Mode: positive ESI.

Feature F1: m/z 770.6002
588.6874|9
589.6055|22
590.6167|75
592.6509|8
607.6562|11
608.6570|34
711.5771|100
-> Ion formula C42H86NNaO7P+; adduct and structure open. This scan alone may not settle the call. tR 3530 s.

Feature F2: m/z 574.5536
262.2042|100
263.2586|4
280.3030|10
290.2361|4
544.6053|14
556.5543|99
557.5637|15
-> Tentative composition C38H72NO2+. This scan alone may not settle the call. Much of the strong signal is not assigned to this ion. tR 3541 s.

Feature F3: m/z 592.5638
95.0855|6 [C7H11+]
109.1017|7 [C8H13+]
154.0496|10
170.9923|5
173.9367|5
181.8747|5
183.8954|4
233.9589|5
241.9015|5
250.2520|8 [C17H32N+]
254.8046|6
262.2522|100 [C18H32N+]
267.8955|4
280.2632|17 [C18H34NO+]
307.2838|6
341.2988|10
352.8260|4
358.0628|4
399.2309|6
403.3560|6
458.9650|5
543.3937|5
-> Tentatively the lipid Cer 38:2;O2 (C38H73NO3, [M+H]+). This scan alone may not settle the call. tR 3541 s.

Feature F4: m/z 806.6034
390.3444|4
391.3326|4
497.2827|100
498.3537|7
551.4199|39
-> Tentative composition C47H85NO7P+. This scan alone may not settle the call. tR 3544 s.

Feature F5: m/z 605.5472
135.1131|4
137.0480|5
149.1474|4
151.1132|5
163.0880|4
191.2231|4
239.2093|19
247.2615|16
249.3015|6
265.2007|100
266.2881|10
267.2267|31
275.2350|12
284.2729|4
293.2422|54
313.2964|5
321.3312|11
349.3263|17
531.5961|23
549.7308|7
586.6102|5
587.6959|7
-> Tentative composition C39H73O4+. tR 3546 s.

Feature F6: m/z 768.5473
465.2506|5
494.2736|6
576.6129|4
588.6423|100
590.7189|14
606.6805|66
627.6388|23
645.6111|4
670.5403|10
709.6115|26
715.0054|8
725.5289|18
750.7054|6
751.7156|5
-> Tentative composition C41H80NNaO8P+. Much of the strong signal is not assigned to this ion. tR 3546 s.

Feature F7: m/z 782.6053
184.0011|5 [C3H7NO6P+]
392.3624|12
393.3588|11
469.3447|7 [C27H50O4P+]
470.2562|9
497.2636|26
498.3270|34
499.4002|17
525.3778|7
526.3884|17 [C26H57NO7P+]
555.4302|4
599.5153|6
602.7043|6
620.6033|17
641.5646|100
723.5635|55 [C43H80O6P+ (C2H5NO lost)]
764.6466|6
-> Tentative composition C45H85NO7P+. This scan alone may not settle the call. tR 3551 s.

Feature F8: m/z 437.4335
363.3886|14
365.3327|4
383.3878|100 [C25H51O2+ (C4H6 lost)]
-> Tentative composition C29H57O2+. Another ion of the same compound would help confirm this. tR 3552 s.

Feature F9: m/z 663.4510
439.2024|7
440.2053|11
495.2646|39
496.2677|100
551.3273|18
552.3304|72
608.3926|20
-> Likely Tris(2,4-di-tert-butylphenyl)phosphate, CC(C)(C)c1ccc(OP(=O)(Oc2ccc(C(C)(C)C)cc2C(C)(C)C)Oc2ccc(C(C)(C)C)cc2C(C)(C)C)c(C(C)(C)C)c1 (C42H63O4P, [M+H]+). Much of the strong signal is not assigned to this ion. tR 3552 s.

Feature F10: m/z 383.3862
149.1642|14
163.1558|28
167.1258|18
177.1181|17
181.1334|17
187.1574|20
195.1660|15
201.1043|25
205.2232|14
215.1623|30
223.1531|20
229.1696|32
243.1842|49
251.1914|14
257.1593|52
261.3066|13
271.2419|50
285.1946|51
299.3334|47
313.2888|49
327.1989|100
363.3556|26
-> Tentative composition C25H51O2+. This scan alone may not settle the call. Much of the strong signal is not assigned to this ion. tR 3554 s.

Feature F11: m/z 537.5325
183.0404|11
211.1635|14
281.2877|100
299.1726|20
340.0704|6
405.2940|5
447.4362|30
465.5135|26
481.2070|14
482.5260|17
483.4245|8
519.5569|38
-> Tentative composition C34H69N2O2+. This scan alone may not settle the call. tR 3555 s.

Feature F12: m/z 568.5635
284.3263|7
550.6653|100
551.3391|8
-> Tentative composition C36H74NO3+. Much of the strong signal is not assigned to this ion. tR 3563 s.

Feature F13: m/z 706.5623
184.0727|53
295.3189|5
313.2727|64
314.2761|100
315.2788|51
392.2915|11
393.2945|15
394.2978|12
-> Tentative composition C39H79NO7P+. What was isolated is the M+2 isotope of that ion. tR 3564 s.

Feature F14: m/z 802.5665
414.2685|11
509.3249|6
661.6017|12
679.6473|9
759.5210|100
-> Tentative composition C45H82NNaO7P+. This scan alone may not settle the call. tR 3567 s.

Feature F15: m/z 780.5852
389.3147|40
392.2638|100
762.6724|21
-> Tentative composition C45H83NO7P+. tR 3572 s.

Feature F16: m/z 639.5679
91.0541|15 [C7H7+]
93.0697|27 [C7H9+]
95.0853|48 [C7H11+]
97.0646|23 [C6H9O+]
97.1010|20 [C7H13+]
105.0696|13 [C8H9+]
107.0854|21 [C8H11+]
109.1009|25 [C8H13+]
111.1170|8 [C8H15+]
117.0701|5 [C9H9+]
119.0851|14 [C9H11+]
121.1009|33 [C9H13+]
123.1166|12 [C9H15+]
131.0848|6 [C10H11+]
133.1009|10 [C10H13+]
135.1167|26 [C10H15+]
145.1008|5 [C11H13+]
149.1324|8 [C11H17+]
203.1797|4 [C15H23+]
307.2987|100 [C21H39O+]
313.2514|7 [C22H33O+]
639.5683|33 [C43H75O3+ precursor]
-> Tentative composition C43H75O3+. tR 3576 s.

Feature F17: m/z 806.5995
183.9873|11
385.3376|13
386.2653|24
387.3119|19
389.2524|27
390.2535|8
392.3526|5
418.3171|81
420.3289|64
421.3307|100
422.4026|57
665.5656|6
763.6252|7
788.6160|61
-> Tentative composition C47H85NO7P+. This scan alone may not settle the call. tR 3578 s.

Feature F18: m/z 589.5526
93.0698|51 [C7H9+]
95.0854|100 [C7H11+]
97.0647|45 [C6H9O+]
97.1011|47 [C7H13+]
107.0853|41 [C8H11+]
109.1010|60 [C8H13+]
111.1165|18 [C8H15+]
121.1009|67 [C9H13+]
123.1166|27 [C9H15+]
135.1163|52 [C10H15+]
137.1321|11 [C10H17+]
149.1323|23 [C11H17+]
279.2675|81 [C19H35O+]
282.2789|9
305.2949|17
306.2784|76
307.2987|67 [C21H39O+]
309.3260|14
310.3097|91
323.3054|25
327.3357|21
571.5373|11
-> Tentative composition C39H73O3+. tR 3582 s.

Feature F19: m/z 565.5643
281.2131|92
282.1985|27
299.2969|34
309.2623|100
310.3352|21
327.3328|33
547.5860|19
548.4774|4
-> Ion formula C36H73N2O2+; adduct and structure open. This scan alone may not settle the call. tR 3589 s.

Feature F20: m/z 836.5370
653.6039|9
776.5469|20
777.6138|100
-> Ion formula C46H79NO10P+; adduct and structure open. This scan alone may not settle the call. Much of the strong signal is not assigned to this ion. tR 3595 s.

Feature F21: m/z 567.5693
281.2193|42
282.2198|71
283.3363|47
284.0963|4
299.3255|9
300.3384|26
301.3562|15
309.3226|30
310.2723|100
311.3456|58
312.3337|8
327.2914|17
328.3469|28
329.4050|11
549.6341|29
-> Tentative composition C36H73N2O2+. What was isolated is the M+2 isotope of that ion. tR 3596 s.

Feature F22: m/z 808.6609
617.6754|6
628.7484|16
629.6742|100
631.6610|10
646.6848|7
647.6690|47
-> Ion formula C48H90NO8+; adduct and structure open. This scan alone may not settle the call. tR 3601 s.

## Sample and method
Organism or sample type: Mus musculus
Acquired on: LTQ Orbitrap Velos
Study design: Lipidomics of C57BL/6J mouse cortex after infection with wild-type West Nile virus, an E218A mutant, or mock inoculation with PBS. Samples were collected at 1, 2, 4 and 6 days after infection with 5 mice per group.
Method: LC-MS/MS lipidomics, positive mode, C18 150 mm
Treatment: mock (PBS)
Extract: MPLEx chloroform/methanol, lipid phase
Time: 1 days
Strain: C57BL/6J
Material: brain cortex
Study: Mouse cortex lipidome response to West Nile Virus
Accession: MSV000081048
